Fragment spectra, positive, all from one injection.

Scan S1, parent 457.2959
81.0698 11 C6H9+
95.0855 13 C7H11+
109.1013 23 C8H13+
121.0648 27 C8H9O+
177.0909 21 C11H13O2+
203.1796 11 C15H23+
219.1018 100 C13H15O3+
237.1126 100 C13H17O4+
421.3474 12
457.2946 21 precursor
What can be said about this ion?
Tentative composition C28H41O5+. Confidence 0.80. Retention time: 344 s.

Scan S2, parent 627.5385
81.0702 6 C6H9+
95.0855 11 C7H11+
109.1010 4
165.0912 100 C10H13O2+
191.1079 4
200.8724 4
203.1073 6 C13H15O2+
205.1227 19 C13H17O2+
219.1368 4
436.6647 4
Best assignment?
Tentative composition C41H71O4+. Confidence 0.68. Retention time: 395 s.

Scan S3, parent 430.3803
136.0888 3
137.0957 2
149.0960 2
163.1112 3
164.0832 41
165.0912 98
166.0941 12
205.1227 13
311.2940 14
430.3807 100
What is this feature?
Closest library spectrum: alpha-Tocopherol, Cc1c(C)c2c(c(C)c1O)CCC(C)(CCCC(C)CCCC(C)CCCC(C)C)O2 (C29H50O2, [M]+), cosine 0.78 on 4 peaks; too weak to name it. Retention time: 464 s.

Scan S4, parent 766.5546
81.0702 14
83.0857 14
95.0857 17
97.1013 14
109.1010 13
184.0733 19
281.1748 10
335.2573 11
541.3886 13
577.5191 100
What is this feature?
Small ions: 109.1010 C8H13+, 97.1013 C7H13+, 95.0857 C7H11+, 83.0857 C6H11+, 81.0702 C6H9+. Retention time: 334 s.

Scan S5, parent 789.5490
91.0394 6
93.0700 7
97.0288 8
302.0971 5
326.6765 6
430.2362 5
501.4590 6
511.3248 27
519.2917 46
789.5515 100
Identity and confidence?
Small ions: 97.0288 C5H5O2+, 93.0700 C7H9+, 91.0394 C3H7O3+. Retention time: 416 s.

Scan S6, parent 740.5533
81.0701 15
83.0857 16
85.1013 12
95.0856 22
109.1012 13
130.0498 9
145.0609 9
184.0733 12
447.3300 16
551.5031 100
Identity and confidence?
Small ions: 145.0609 C5H9N2O3+, 130.0498 C5H8NO3+, 109.1012 C8H13+, 95.0856 C7H11+, 85.1013 C6H13+, 83.0857 C6H11+, 81.0701 C6H9+. Tentative formulas, best first: C39H74N5O8+ (score 0.20, explains 93%). Retention time: 322 s.

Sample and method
Species: Cucumis melo
Acquired on: Q Exactive
Study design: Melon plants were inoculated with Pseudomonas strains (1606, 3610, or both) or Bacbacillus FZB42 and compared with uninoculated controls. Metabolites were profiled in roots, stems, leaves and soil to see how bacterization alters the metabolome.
Treatment: Bacillus FZB42
Material: leaf 6
Study: bacterized plants
